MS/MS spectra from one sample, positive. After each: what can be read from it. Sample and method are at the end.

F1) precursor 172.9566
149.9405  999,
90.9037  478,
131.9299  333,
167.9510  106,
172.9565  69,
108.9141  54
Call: Reads as inorganic or metal-containing ion. (p = 0.80). Observed at 182 s.

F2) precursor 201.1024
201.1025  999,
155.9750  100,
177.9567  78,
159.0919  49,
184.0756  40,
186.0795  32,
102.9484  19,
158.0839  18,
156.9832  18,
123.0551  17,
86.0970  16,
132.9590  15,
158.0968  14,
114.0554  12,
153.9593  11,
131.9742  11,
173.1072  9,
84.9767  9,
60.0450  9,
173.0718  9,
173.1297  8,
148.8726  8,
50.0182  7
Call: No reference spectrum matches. Formula: undetermined. Losses from the precursor: NH3 to 184.0756, C2H2O to 159.0919, HNCO to 158.0968, C6H6 to 123.0551. Small ions: 173.1072 C11H13N2+, 159.0919 C10H11N2+, 158.0968 C11H12N+, 123.0551 C6H7N2O+, 86.0970 C5H12N+. Commonly read as 159.0919 (tryptophan immonium), though other structures fit. Observed at 185 s.

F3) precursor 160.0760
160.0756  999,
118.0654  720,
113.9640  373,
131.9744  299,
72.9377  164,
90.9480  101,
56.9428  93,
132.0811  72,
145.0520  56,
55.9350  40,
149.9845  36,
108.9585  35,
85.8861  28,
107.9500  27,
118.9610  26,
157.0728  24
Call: C10H10NO+; most likely C10H9NO as [M+H]+. No structure assigned. Observed at 187 s.

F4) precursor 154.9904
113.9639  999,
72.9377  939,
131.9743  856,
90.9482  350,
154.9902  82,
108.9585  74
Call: Reads as inorganic or metal-containing ion. (p = 0.80). Observed at 187 s.

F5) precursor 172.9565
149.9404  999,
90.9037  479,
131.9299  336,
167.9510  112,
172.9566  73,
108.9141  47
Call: Reads as inorganic or metal-containing ion. (p = 0.80). Observed at 188 s.

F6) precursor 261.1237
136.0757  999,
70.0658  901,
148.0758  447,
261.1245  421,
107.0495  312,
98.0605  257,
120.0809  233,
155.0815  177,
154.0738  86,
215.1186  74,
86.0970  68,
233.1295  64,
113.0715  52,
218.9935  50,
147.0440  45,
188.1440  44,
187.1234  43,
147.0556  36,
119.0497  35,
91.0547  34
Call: Likely cyclo(tyrosyl-prolyl), O=C1NC(Cc2ccc(O)cc2)C(=O)N2CCCC12 or a close isomer (C14H16N2O3, [M+H]+). Likely class: Carboxylic acids and derivatives. (p = 0.85). Observed at 188 s.
Chance of each structure for C14H16N2O3 [M+H]+: 0.85 cyclo(tyrosyl-prolyl), O=C1NC(Cc2ccc(O)cc2)C(=O)N2CCCC12; 0.15 something else
Fragment ions: 261.1245 C14H17N2O3+ (precursor); 233.1295 C13H17N2O2+ (loss of CO); 215.1186 C13H15N2O+ (loss of CH2O2); 187.1234 C12H15N2+ (loss of C2H2O3); 155.0815 C7H11N2O2+; 148.0758 C9H10NO+; 147.0440 C9H7O2+; 136.0757 C8H10NO+; 120.0809 C8H10N+; 113.0715 C5H9N2O+; 107.0495 C7H7O+; 98.0605 C5H8NO+; 86.0970 C5H12N+; 70.0658 C4H8N+

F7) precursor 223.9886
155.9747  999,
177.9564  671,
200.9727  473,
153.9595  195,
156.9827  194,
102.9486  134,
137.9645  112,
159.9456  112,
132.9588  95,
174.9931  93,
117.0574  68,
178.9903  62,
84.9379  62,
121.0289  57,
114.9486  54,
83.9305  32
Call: Reads as inorganic or metal-containing ion. (p = 0.80). Observed at 191 s.

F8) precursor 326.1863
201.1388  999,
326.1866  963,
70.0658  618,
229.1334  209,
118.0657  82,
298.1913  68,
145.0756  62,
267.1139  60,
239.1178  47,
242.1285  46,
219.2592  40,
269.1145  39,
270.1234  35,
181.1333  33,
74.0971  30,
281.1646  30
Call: C19H24N3O2+; most likely C19H23N3O2 as [M+H]+. No structure assigned. Likely class: Carboxylic acids and derivatives. (p = 0.74). Observed at 192 s.
Chance of each structure for C19H23N3O2 [M+H]+: 0.13 CC(C)CC1(c2c[nH]c3ccccc23)NC(=O)C2CCCN2C1=O; 0.87 something else
Fragment ions: 326.1866 C19H24N3O2+ (precursor); 298.1913 C18H24N3O+ (loss of CO); 267.1139 C16H15N2O2+ (loss of C3H9N); 242.1285 C14H16N3O+ (loss of C5H8O); 239.1178 C15H15N2O+ (loss of C4H9NO); 229.1334 C14H17N2O+ (loss of C5H7NO); 201.1388 C13H17N2+; 145.0756 C9H9N2+; 118.0657 C8H8N+; 70.0658 C4H8N+

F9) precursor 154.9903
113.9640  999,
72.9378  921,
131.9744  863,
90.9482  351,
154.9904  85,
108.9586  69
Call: Reads as inorganic or metal-containing ion. (p = 0.80). Observed at 193 s.

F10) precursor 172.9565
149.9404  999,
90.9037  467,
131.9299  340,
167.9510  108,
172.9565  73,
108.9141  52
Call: Reads as inorganic or metal-containing ion. (p = 0.80). Observed at 193 s.

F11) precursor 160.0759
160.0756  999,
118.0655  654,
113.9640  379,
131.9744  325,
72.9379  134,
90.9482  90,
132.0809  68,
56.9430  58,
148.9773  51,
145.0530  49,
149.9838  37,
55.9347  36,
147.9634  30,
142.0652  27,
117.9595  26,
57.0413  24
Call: C10H10NO+; most likely C10H9NO as [M+H]+. No structure assigned. Observed at 194 s.

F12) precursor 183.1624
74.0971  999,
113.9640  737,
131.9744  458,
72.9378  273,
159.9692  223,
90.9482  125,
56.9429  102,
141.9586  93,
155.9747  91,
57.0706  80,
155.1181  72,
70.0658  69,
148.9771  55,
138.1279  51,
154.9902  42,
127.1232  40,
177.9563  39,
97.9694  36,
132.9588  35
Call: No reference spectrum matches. Formula: undetermined. Small ions: 138.1279 C9H16N+. Observed at 194 s.

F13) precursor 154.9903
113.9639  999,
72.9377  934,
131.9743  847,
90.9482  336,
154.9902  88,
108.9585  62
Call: Reads as inorganic or metal-containing ion. (p = 0.80). Observed at 198 s.

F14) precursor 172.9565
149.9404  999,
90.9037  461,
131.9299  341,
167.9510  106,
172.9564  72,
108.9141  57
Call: Reads as inorganic or metal-containing ion. (p = 0.80). Observed at 199 s.

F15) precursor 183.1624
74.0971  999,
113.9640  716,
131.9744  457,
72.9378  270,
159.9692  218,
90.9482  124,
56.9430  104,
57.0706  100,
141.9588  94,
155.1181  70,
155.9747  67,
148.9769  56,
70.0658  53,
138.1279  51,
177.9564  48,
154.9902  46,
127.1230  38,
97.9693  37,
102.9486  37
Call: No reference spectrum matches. Formula: undetermined. Small ions: 138.1279 C9H16N+. Observed at 199 s.

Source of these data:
Sample origin: Bacillus subtilis
Sample metadata: treatment: sulfamethoxazole
Dataset: ChemProp2-Xenobiotic Metabolism
